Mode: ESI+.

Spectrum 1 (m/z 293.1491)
{"mz": [144.0809, 185.1078, 293.1495, 283.0319, 275.1387, 246.1129, 195.7978, 188.0712, 148.0455, 92.8865, 282.0284, 248.8999, 214.9673, 225.0066], "height": [100, 21, 18, 6, 6, 5, 5, 5, 5, 4, 4, 4, 4, 4], "assignment": ["C10H10N+", "C12H13N2+", "C15H21N2O4+ precursor", "", "C15H19N2O3+ (loss of H2O)", "C14H16NO3+ (loss of CH5NO)", "", "C11H10NO2+", "", "", "", "", "", ""]}
ID: Likely formula C15H20N2O4 ([M+H]+, ion C15H21N2O4+). Estimated probability 0.78. tR 1.5 min.
Chance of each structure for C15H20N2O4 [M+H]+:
  0.08 2-[2-(1H-indol-3-yl)ethylamino]oxane-3,4,5-triol, OC1COC(NCCc2c[nH]c3ccccc23)C(O)C1O
  0.08 OCC(O)C(O)C(O)C1NCCc2c1[nH]c1ccccc21 (in silico)
  0.84 something else

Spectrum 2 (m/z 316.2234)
{"mz": [72.0811, 171.1494, 199.1435, 242.1412, 279.6929, 84.0810, 230.1354], "height": [100, 65, 22, 7, 6, 6, 6], "assignment": ["C4H10N+", "C9H19N2O+", "C10H19N2O2+", "", "", "C5H10N+", ""]}
ID: Likely CC(C)C(N)C(=O)NC(C(=O)NC(C(=O)O)C(C)C)C(C)C or a close isomer (C15H29N3O4, [M+H]+). Likely class: Polypeptides. Estimated probability 0.74. tR 1.7 min.
Chance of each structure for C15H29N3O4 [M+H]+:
  0.74 CC(C)C(N)C(=O)NC(C(=O)NC(C(=O)O)C(C)C)C(C)C
  0.26 something else

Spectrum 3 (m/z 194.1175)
{"mz": [194.1175, 135.0440, 58.0656, 107.0493, 157.0399, 137.0804, 153.0004, 136.0476, 102.9132, 80.0361, 53.9714, 50.0546], "height": [100, 64, 19, 2, 1, 1, 1, 1, 1, 1, 1, 1], "assignment": ["C11H16NO2+ precursor", "C8H7O2+ (loss of C3H9N)", "C3H8N+", "", "", "", "", "", "", "", "", ""]}
ID: Tentatively (4-carboxyphenyl)methyl-trimethylazanium, C[N+](C)(C)Cc1ccc(C(=O)O)cc1 or a related isomer (C11H16NO2, [M]+). Estimated probability 0.52. tR 1.6 min.
Chance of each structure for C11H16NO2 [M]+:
  0.50 (4-carboxyphenyl)methyl-trimethylazanium, C[N+](C)(C)Cc1ccc(C(=O)O)cc1
  0.06 (3-carboxyphenyl)methyl-trimethylazanium, C[N+](C)(C)Cc1cccc(C(=O)O)c1
  0.44 something else

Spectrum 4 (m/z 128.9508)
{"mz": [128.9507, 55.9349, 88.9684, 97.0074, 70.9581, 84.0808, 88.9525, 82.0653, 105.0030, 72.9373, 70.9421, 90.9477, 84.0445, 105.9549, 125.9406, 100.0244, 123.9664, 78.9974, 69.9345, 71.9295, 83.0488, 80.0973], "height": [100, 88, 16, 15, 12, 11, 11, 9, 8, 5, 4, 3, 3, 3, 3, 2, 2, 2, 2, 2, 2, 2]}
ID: Likely inorganic or metal-containing ion. Estimated probability 0.80. tR 1.8 min.

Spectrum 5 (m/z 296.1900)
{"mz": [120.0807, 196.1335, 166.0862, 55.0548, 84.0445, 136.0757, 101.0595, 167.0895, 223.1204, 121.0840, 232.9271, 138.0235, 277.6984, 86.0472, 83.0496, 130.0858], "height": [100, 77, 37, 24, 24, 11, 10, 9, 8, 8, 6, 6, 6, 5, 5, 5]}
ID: Low-mass fragments fit 120.0807 C8H10N+, 84.0445 C4H6NO+, 83.0496 C5H7O+, 55.0548 C4H7+. Possible markers: 120.0807 (phenylalanine immonium), 84.0445 (glutamate or glutamine fragment). tR 1.4 min.

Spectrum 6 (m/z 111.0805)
{"mz": [70.9422, 111.0805, 55.0548, 83.0857, 88.9524, 93.0698, 67.0548, 87.0042, 83.0495, 69.0703, 55.0182, 68.0500, 75.0238, 61.0750], "height": [100, 95, 84, 70, 53, 10, 7, 6, 6, 6, 5, 4, 4, 4], "assignment": ["", "C7H11O+ precursor", "C4H7+ (loss of C3H4O)", "C6H11+ (loss of CO)", "", "C7H9+ (loss of H2O)", "C5H7+ (loss of C2H4O)", "", "C5H7O+ (loss of C2H4)", "C5H9+ (loss of C2H2O)", "C3H3O+ (loss of C4H8)", "", "", ""]}
ID: Composition C7H11O+; not identified further. Estimated probability 1.00. tR 1.7 min.

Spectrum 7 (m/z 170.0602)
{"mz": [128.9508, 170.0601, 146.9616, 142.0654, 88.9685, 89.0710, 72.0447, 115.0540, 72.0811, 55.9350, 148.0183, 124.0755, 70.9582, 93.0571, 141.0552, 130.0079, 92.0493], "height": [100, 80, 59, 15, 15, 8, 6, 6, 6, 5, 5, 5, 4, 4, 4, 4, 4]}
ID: Composition C11H8NO+; not identified further. Some main peaks are unassigned, so the spectrum may be mixed. tR 1.8 min.

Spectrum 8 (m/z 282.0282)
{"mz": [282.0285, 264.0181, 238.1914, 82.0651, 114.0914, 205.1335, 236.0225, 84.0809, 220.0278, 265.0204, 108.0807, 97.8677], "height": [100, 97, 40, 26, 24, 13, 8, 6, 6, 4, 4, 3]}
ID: Neutral losses: H2O to 264.0181. Low-mass fragments fit 114.0914 C6H12NO+, 84.0809 C5H10N+, 82.0651 C5H8N+. tR 1.6 min.

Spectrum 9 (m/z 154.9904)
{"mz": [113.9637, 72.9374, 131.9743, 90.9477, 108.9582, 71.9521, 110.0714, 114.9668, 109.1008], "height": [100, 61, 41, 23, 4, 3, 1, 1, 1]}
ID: Likely inorganic or metal-containing ion. Estimated probability 0.80. tR 1.8 min.

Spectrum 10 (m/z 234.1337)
{"mz": [104.0707, 216.1249, 88.0396, 202.1083, 82.0801, 191.1331], "height": [100, 13, 8, 7, 6, 6], "assignment": ["C4H10NO2+", "", "C3H6NO2+", "C9H16NO4+ (loss of CH4O)", "", ""]}
ID: [M+H]+ of C10H19NO5; best candidate, uncertain: Methyl pantothenate, COC(=O)CCNC(=O)C(O)C(C)(C)CO. Likely class: Carboxylic acids and derivatives. Estimated probability 0.67. tR 1.6 min.
Chance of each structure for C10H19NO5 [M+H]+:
  0.67 Methyl pantothenate, COC(=O)CCNC(=O)C(O)C(C)(C)CO
  0.33 something else

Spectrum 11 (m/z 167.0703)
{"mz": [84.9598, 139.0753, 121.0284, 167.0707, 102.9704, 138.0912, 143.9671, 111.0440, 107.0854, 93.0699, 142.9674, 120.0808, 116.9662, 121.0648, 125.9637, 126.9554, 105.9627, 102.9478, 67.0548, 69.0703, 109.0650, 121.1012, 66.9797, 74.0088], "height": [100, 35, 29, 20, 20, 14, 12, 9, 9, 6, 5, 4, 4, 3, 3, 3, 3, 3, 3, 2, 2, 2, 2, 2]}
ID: Likely formula C9H10O3 ([M+H]+, ion C9H11O3+). Some main peaks are unassigned, so the spectrum may be mixed. tR 1.7 min.

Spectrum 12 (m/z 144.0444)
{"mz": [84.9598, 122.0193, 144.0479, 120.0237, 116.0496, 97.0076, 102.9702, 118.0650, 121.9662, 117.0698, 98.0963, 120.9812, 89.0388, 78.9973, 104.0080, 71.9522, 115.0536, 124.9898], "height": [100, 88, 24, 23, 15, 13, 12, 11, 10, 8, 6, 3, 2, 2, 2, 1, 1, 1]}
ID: Best ion formula, uncertain: C9H6NO+. A better scan would help confirm this. Some main peaks are unassigned, so the spectrum may be mixed. tR 1.5 min.

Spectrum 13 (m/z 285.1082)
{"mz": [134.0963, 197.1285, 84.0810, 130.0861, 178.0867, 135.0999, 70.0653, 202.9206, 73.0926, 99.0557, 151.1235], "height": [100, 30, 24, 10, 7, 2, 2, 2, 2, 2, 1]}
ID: Candidate ion formulas, none certain: C12H17N2O6+ 0.89. The first would be C12H16N2O6 as [M+H]+. Assuming C12H17N2O6+: assigned ions: 197.1285 C10H17N2O2+, 178.0867 C10H12NO2+, 134.0963 C9H12N+, 130.0861 C6H12NO2+, 84.0810 C5H10N+. tR 1.8 min.

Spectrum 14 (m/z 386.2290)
{"mz": [386.2279, 110.0712, 340.2246, 95.0606, 156.0767, 206.0165, 307.7196, 196.2097, 137.9451, 95.0864, 75.8947], "height": [100, 44, 27, 11, 10, 6, 6, 5, 5, 4, 4], "assignment": ["C18H32N3O6+ precursor", "C5H8N3+", "C17H30N3O4+ (loss of CH2O2)", "C5H7N2+", "C6H10N3O2+", "", "", "", "", "C7H11+", ""]}
ID: Best ion formula, uncertain: C18H32N3O6+. Likely class: Carboxylic acids and derivatives. Estimated probability 0.62. tR 1.6 min.

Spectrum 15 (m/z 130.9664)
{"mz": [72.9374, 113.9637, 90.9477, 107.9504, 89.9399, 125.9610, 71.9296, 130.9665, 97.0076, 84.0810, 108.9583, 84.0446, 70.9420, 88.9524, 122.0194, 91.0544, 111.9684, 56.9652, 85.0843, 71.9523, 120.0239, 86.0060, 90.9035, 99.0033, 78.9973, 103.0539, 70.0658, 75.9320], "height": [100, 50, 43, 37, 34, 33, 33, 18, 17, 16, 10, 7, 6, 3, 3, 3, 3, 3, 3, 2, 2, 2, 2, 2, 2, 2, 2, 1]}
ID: Likely inorganic or metal-containing ion. Estimated probability 0.80. tR 1.7 min.

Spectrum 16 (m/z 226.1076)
{"mz": [226.1077, 126.0550, 101.0597, 55.0549, 86.0968, 210.0762, 83.0494, 188.9178, 155.0849, 203.9388, 63.9394], "height": [100, 86, 25, 19, 14, 7, 5, 4, 4, 3, 3], "assignment": ["C11H16NO4+ precursor", "C6H8NO2+", "C5H9O2+", "C4H7+", "C5H12N+", "C10H12NO4+ (loss of CH4)", "C5H7O+", "", "", "", ""]}
ID: Best ion formula, uncertain: C11H16NO4+. Estimated probability 0.63. tR 1.4 min.
Chance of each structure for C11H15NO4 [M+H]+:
  0.35 5-(3-hydroxy-2-methyl-4-oxo-1-pyridinyl)pentanoic acid, Cc1c(O)c(=O)ccn1CCCCC(=O)O
  0.65 something else

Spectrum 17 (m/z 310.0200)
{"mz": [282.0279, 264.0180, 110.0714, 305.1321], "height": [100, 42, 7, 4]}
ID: Best ion formula, uncertain: C13H12NO4S2+. tR 1.5 min.

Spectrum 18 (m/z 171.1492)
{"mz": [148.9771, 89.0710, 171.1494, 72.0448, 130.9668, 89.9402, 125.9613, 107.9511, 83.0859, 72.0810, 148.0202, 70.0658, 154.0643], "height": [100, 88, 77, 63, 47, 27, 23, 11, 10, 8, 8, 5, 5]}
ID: Best ion formula, uncertain: C9H19N2O+. tR 1.7 min.

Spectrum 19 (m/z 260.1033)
{"mz": [141.0661, 260.1035, 232.1083, 120.0446, 84.0809, 89.0725, 221.9916], "height": [100, 69, 45, 36, 10, 7, 7], "assignment": ["C6H9N2O2+", "C13H14N3O3+ precursor", "C12H14N3O2+ (loss of CO)", "C7H6NO+", "C5H10N+", "", ""]}
ID: Best ion formula, uncertain: C13H14N3O3+. Estimated probability 0.60. tR 1.4 min.

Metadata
Organism or sample type: Mus musculus
MS platform: Q Exactive
Preparation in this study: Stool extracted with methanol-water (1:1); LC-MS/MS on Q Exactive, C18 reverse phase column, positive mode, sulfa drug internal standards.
Treatment: MV
Sleep: ad libitum
Latitude and longitude as deposited: 42.06 N, 87.67 W
Time: surgery
Method: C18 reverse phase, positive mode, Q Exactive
Extract: methanol-water (1:1)
Strain: C57BL/6N
Material: stool
Title: ONR Primary - Stool
Keywords: sleep, GNPS, ONR, Stool, Metabolomics
Accession: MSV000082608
